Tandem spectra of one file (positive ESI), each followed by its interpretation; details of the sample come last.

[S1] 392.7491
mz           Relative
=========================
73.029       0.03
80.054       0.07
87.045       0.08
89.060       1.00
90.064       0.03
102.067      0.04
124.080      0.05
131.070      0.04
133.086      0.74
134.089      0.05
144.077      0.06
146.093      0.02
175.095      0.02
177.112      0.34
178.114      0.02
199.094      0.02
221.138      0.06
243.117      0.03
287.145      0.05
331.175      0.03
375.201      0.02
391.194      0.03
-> Small ions: 133.086 C6H13O3+, 89.060 C4H9O2+. Eluted at 228 s.

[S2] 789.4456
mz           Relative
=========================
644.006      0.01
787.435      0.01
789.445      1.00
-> Best ion formula, uncertain: C34H70NaO18+. A better scan would help confirm this. Eluted at 230 s.

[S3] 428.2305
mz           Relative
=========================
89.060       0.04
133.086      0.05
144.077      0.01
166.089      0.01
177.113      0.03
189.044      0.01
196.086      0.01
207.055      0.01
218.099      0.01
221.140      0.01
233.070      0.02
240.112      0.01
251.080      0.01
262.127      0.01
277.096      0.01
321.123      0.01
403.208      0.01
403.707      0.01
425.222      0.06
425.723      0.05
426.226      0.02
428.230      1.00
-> Small ions: 144.077 C5H10N3O2+, 133.086 C6H13O3+, 89.060 C4H9O2+. Eluted at 231 s.

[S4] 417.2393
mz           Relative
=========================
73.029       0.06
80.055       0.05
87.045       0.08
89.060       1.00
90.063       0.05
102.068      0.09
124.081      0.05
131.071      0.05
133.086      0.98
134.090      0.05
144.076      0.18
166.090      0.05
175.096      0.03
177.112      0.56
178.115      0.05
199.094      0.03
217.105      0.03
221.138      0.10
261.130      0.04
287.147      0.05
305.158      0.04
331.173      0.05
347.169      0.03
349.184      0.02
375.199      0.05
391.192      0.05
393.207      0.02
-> Likely magnesium adduct ion: MgC13H37N4O9+. (p = 0.59). Eluted at 231 s.

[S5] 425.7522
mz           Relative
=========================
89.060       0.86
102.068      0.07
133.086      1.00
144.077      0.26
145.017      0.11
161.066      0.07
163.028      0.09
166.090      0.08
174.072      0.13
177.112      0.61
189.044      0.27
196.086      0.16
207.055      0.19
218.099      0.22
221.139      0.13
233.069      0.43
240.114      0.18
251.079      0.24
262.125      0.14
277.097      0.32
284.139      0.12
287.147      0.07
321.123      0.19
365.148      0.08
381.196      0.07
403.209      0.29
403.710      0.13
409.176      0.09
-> Small ions: 144.077 C5H10N3O2+, 133.086 C6H13O3+, 89.060 C4H9O2+. Eluted at 231 s.

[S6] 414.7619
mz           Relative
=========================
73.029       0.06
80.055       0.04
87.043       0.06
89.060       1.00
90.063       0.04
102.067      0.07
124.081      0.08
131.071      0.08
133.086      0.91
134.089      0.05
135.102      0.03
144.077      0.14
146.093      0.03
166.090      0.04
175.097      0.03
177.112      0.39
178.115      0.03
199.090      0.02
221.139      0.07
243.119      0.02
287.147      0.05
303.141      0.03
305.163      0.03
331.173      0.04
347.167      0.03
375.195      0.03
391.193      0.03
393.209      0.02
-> Small ions: 133.086 C6H13O3+, 89.060 C4H9O2+, 87.043 C4H7O2+, 73.029 C3H5O2+. Eluted at 232 s.

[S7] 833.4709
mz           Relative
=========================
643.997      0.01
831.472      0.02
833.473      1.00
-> Best ion formula, uncertain: C36H74NaO19+. A better scan would help confirm this. Eluted at 233 s.

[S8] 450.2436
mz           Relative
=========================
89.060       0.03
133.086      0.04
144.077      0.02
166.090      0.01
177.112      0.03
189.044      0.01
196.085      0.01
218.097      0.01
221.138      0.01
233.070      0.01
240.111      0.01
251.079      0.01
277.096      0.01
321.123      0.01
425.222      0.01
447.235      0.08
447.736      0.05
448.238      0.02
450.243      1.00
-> Small ions: 144.077 C5H10N3O2+, 133.086 C6H13O3+, 89.060 C4H9O2+. Eluted at 234 s.

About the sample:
Source given for the study: Marine Sediment
Instrument: impact
Study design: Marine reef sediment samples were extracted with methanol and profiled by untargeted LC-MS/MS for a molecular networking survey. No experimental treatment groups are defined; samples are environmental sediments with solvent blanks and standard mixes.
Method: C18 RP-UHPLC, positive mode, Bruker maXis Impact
Material: marine reef sediment
Extract: 50% methanol
Data set: SEED Sediment Samples Dec 2018
MassIVE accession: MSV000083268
